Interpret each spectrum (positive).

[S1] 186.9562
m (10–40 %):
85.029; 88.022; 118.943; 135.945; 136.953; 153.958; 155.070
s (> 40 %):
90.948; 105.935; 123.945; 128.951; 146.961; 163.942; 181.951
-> Reads as inorganic or metal-containing ion. Elutes at 1.5 min.

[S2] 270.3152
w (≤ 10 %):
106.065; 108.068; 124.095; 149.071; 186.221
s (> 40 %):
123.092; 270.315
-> Best ion formula, uncertain: C18H40N+. A better scan would help confirm this. Some main peaks are unassigned, so the spectrum may be mixed. Elutes at 1.5 min.

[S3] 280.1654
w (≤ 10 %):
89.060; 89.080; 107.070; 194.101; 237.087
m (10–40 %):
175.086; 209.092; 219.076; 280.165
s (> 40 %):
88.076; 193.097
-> C14H22N3O3+; most likely C14H21N3O3 as [M+H]+. No structure assigned. Elutes at 1.8 min.
Peak formulas, by exact mass: 88.076 = C4H10NO+; 107.070 = C4H11O3+; 175.086 = C10H11N2O+; 193.097 = C10H13N2O2+ (loss of C4H9NO); 209.092 = C10H13N2O3+ (loss of C4H9N); 280.165 = precursor

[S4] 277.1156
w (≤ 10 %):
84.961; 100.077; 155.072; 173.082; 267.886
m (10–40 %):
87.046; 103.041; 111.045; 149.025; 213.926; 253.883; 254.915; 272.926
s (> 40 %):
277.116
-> Ion formula C12H18N2NaO4+; adduct and structure open. Another ion of the same compound would help confirm this. Elutes at 1.5 min.
Peak formulas, by exact mass: 87.046 = C4H7O2+; 100.077 = C5H10NO+; 103.041 = C4H7O3+; 111.045 = C6H7O2+; 149.025 = C8H5O3+; 277.116 = precursor

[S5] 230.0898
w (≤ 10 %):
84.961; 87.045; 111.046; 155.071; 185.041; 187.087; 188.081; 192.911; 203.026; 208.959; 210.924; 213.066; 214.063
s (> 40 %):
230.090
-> Ion formula C10H13N3NaO2+; adduct and structure open. Another ion of the same compound would help confirm this. Elutes at 1.4 min.

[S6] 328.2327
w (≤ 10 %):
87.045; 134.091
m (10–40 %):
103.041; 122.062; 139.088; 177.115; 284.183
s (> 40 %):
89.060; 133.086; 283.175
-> Best ion formula, uncertain: C14H34NO7+. Class: Organooxygen compounds. Elutes at 1.6 min.
Peak formulas, by exact mass: 87.045 = C4H7O2+; 89.060 = C4H9O2+; 103.041 = C4H7O3+; 283.175 = C12H27O7+ (loss of C2H7N)

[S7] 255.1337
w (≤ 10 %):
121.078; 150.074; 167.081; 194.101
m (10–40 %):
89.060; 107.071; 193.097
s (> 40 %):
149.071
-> [M+H]+ of C12H18N2O4; a weak lead is Cc1ccc(NC(=O)OCCOCCO)cc1N or something close to it. Class: Benzene and substituted derivatives. Elutes at 1.4 min.
Chance of each structure for C12H18N2O4 [M+H]+: Cc1ccc(NC(=O)OCCOCCO)cc1N (0.39); Cc1ccc(N)cc1NC(=O)OCCOCCO (0.21); Cc1c(N)cccc1NC(=O)OCCOCCO (0.15); other (0.25)
Peak formulas, by exact mass: 89.060 = C4H9O2+; 107.071 = C4H11O3+; 121.078 = C7H9N2+; 149.071 = C8H9N2O+; 167.081 = C8H11N2O2+ (loss of C4H8O2); 193.097 = C10H13N2O2+ (loss of C2H6O2)

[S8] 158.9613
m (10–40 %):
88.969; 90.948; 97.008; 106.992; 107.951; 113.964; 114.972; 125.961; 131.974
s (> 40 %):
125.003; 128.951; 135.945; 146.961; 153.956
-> Reads as inorganic or metal-containing ion. Elutes at 1.6 min.

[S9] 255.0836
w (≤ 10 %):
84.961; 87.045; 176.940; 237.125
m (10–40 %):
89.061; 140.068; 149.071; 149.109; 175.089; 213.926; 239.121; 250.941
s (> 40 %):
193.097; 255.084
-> Fragments with one fitting formula: 89.061 C4H9O2+, 87.045 C4H7O2+. Possible markers: 89.061 (polyethylene glycol unit). Formula: undetermined. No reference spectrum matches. Elutes at 1.6 min.

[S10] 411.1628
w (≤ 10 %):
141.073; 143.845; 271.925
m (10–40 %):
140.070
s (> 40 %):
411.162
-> Ion formula C18H28NaO9+; adduct and structure open. Another ion of the same compound would help confirm this. Elutes at 1.6 min.

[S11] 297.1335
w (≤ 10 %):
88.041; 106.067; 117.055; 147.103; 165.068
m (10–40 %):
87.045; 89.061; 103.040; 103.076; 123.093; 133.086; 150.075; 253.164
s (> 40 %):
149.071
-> Possibly a dimer of the ion at 149.071. Fragments with one fitting formula: 123.093 C7H11N2+, 117.055 C5H9O3+, 89.061 C4H9O2+, 88.041 C3H6NO2+, 87.045 C4H7O2+. Possible markers: 89.061 (polyethylene glycol unit). Formula: undetermined. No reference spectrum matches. Elutes at 1.7 min.

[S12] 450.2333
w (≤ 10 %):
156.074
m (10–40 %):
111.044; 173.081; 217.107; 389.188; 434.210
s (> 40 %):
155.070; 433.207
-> [M+NH4]+ of C20H32O10, probably 1,4,7,14,17,20-hexaoxacyclohexacosane-8,13,21,26-tetrone, O=C1CCCCC(=O)OCCOCCOC(=O)CCCCC(=O)OCCOCCO1. Class: Carboxylic acids and derivatives. Elutes at 1.6 min.
Chance of each structure for C20H32O10 [M+NH4]+: 1,4,7,14,17,20-hexaoxacyclohexacosane-8,13,21,26-tetrone, O=C1CCCCC(=O)OCCOCCOC(=O)CCCCC(=O)OCCOCCO1 (0.73); other (0.27)
Peak formulas, by exact mass: 111.044 = C6H7O2+; 217.107 = C10H17O5+; 433.207 = C20H33O10+ (loss of NH3)

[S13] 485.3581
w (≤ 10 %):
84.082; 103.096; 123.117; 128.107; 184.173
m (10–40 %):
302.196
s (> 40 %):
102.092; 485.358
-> [M+H]+ of C26H48N2O6, probably CC1(C)CC(OC(=O)CCC(=O)OC2CC(C)(C)N(CCO)C(C)(C)C2)CC(C)(C)N1CCO. Elutes at 1.6 min.
Chance of each structure for C26H48N2O6 [M+H]+: CC1(C)CC(OC(=O)CCC(=O)OC2CC(C)(C)N(CCO)C(C)(C)C2)CC(C)(C)N1CCO (0.72); CCON1C(C)(C)CC(OC(=O)CCC(=O)OC2CC(C)(C)N(OCC)C(C)(C)C2)CC1(C)C (0.04); other (0.24)
Peak formulas, by exact mass: 84.082 = C5H10N+ tetrahydropyridinium (piperidine type); 102.092 = C5H12NO+; 123.117 = C9H15+; 128.107 = C7H14NO+; 302.196 = C15H28NO5+ (*OC(=O)CCC(=O)OC1CC(C)(C)N(CCO)C(C)(C)C1); 485.358 = precursor

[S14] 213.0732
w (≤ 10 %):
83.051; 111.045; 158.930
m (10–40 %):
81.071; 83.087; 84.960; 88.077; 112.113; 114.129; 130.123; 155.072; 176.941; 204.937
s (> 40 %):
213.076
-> Best ion formula, uncertain: C8H14NaO5+. A better scan would help confirm this. Elutes at 1.4 min.

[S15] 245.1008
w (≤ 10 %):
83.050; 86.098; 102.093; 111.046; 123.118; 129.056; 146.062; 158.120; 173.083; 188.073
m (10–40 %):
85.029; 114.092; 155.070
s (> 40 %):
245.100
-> Best ion formula, uncertain: C10H14N4NaO2+. A better scan would help confirm this. Elutes at 1.5 min.
Peak formulas, by exact mass: 83.050 = C5H7O+; 85.029 = C4H5O2+; 86.098 = C5H12N+; 102.093 = C5H12NO+; 111.046 = C6H7O2+; 114.092 = C6H12NO+; 146.062 = C9H8NO+ (loss of CH6N3NaO); 245.100 = precursor

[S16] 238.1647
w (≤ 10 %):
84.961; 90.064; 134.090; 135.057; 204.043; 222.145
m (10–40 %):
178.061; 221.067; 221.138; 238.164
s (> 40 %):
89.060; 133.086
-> [M+NH4]+ of C10H20O5; best candidate, uncertain: 15-Crown-5, C1COCCOCCOCCOCCO1. Class: Organooxygen compounds. Elutes at 1.6 min.
Chance of each structure: 15-Crown-5, C1COCCOCCOCCOCCO1 as [M+NH4]+ (0.59); 2-[2-[2-[2-(2-aminoethoxy)ethoxy]ethoxy]ethoxy]ethanol, NCCOCCOCCOCCOCCO as [M+H]+ (0.05); other (0.36)
Peak formulas, by exact mass: 89.060 = C4H9O2+; 221.138 = C10H21O5+ (loss of NH3); 238.164 = precursor

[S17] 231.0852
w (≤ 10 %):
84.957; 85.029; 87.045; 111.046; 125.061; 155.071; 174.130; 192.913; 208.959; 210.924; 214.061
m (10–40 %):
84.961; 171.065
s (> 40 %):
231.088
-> Best ion formula, uncertain: C9H12N4NaO2+. This spectrum alone may not be enough to confirm it. Elutes at 1.5 min.

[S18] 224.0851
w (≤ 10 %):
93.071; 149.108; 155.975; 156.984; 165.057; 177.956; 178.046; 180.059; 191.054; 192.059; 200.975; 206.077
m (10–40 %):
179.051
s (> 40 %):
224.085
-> Reads as calcium adduct ion (CaC8H21O2Cl+). Elutes at 1.6 min.

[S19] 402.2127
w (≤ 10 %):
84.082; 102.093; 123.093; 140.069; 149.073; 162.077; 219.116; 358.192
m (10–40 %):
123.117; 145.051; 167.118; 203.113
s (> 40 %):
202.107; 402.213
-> C19H32NO8+; most likely C19H31NO8 as [M+H]+. No structure assigned. Class: Carboxylic acids and derivatives. A better scan would help confirm this. Elutes at 1.7 min.
Chance of each structure for C19H31NO8 [M+H]+: CC1(C)CC(OC(=O)CCC(=O)O)CC(C)(C)N1CCOC(=O)CCC(=O)O (in silico) (0.20); other (0.80)
Peak formulas, by exact mass: 84.082 = C5H10N+; 102.093 = C5H12NO+; 123.117 = C9H15+; 145.051 = C6H9O4+; 162.077 = C6H12NO4+; 202.107 = C9H16NO4+; 219.116 = C17H15+; 402.213 = precursor

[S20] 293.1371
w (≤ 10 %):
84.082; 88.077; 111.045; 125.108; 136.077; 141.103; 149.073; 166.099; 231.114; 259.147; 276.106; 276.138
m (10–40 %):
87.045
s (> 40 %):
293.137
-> Fragments with one fitting formula: 125.108 C7H13N2+, 88.077 C4H10NO+, 87.045 C4H7O2+, 84.082 C5H10N+. Possible markers: 84.082 (lysine or pipecolate immonium). Formula: undetermined. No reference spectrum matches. Elutes at 1.7 min.

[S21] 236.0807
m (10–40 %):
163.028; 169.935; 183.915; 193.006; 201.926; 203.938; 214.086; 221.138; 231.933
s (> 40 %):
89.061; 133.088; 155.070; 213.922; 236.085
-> Fragments with one fitting formula: 89.061 C4H9O2+. Possible markers: 89.061 (polyethylene glycol unit). Formula: undetermined. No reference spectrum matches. Elutes at 1.5 min.

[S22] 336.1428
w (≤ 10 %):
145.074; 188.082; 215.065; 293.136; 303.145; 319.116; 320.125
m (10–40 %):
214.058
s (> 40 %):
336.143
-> C16H19N5NaO2+; most likely C16H19N5O2 as [M+Na]+. No structure assigned. Elutes at 1.7 min.
Peak formulas, by exact mass: 188.082 = C10H10N3O+; 214.058 = C9H9N3NaO2+; 293.136 = C15H18N4NaO+ (loss of HNCO); 319.116 = C16H16N4NaO2+ (loss of NH3); 336.143 = precursor

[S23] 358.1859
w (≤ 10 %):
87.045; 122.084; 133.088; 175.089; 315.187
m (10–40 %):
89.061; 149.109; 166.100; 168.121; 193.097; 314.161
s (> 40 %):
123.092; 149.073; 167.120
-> C18H24N5O3+; most likely C18H23N5O3 as [M+H]+. No structure assigned. Elutes at 1.7 min.
Peak formulas, by exact mass: 87.045 = C4H7O2+; 123.092 = C7H11N2+; 149.073 = C8H9N2O+; 149.109 = C9H13N2+; 167.120 = C9H15N2O+; 193.097 = C10H13N2O2+; 314.161 = C16H20N5O2+ (loss of C2H4O)

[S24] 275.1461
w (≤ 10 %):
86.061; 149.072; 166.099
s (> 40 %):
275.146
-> Best ion formula, uncertain: C11H24NaO6+. Another ion of the same compound would help confirm this. Elutes at 1.7 min.

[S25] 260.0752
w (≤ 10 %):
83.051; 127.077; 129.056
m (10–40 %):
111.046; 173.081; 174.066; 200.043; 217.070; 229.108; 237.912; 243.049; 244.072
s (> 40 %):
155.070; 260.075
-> C9H11N5NaO3+; most likely C9H11N5O3 as [M+Na]+. No structure assigned. A better scan would help confirm this. Elutes at 1.6 min.
Peak formulas, by exact mass: 83.051 = C5H7O+; 111.046 = C6H7O2+; 129.056 = C6H9O3+; 200.043 = C8H7N3NaO2+ (loss of CH4N2O); 217.070 = C8H10N4NaO2+ (loss of HNCO); 243.049 = C9H8N4NaO3+ (loss of NH3); 260.075 = precursor

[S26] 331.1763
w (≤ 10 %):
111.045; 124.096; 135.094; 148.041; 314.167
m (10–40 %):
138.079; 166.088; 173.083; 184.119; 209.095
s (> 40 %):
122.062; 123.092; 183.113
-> Formula candidates: C17H23N4O3+, score 0.32. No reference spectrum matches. Elutes at 1.7 min.

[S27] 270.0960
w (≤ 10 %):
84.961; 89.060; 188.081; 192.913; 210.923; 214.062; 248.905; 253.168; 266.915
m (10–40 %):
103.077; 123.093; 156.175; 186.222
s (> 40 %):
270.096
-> Fragments with one fitting formula: 123.093 C7H11N2+, 89.060 C4H9O2+. Possible markers: 89.060 (polyethylene glycol unit). Formula: undetermined. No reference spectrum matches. Elutes at 1.5 min.

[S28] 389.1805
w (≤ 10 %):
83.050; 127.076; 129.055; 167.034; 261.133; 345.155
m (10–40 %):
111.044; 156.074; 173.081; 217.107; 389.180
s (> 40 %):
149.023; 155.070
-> [M+H]+ of C18H28O9; best candidate, uncertain: 1,4,7,14,17-pentaoxacyclotricosane-8,13,18,23-tetrone, O=C1CCCCC(=O)OCCOC(=O)CCCCC(=O)OCCOCCO1. Elutes at 1.5 min.
Chance of each structure for C18H28O9 [M+H]+: 1,4,7,14,17-pentaoxacyclotricosane-8,13,18,23-tetrone, O=C1CCCCC(=O)OCCOC(=O)CCCCC(=O)OCCOCCO1 (0.65); other (0.35)
Peak formulas, by exact mass: 83.050 = C5H7O+; 111.044 = C6H7O2+; 127.076 = C7H11O2+; 129.055 = C6H9O3+; 149.023 = C8H5O3+; 167.034 = C8H7O4+; 217.107 = C10H17O5+; 261.133 = C12H21O6+; 345.155 = C16H25O8+ (loss of C2H4O); 389.180 = precursor

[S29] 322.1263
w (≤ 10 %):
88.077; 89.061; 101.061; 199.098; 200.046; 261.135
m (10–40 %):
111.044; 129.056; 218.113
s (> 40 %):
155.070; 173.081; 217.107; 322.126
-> Fragments with one fitting formula: 89.061 C4H9O2+. Formula candidates: C16H20NO6+, score 0.17. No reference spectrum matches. Elutes at 1.6 min.

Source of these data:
Organism or sample type: Homo sapiens
Acquired on: Q Exactive
Preparation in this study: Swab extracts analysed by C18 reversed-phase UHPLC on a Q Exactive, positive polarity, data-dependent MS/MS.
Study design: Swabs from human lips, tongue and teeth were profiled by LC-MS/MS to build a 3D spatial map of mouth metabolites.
Material: mouth swab
Method: C18 RP-UHPLC, Q Exactive, positive mode
Dataset: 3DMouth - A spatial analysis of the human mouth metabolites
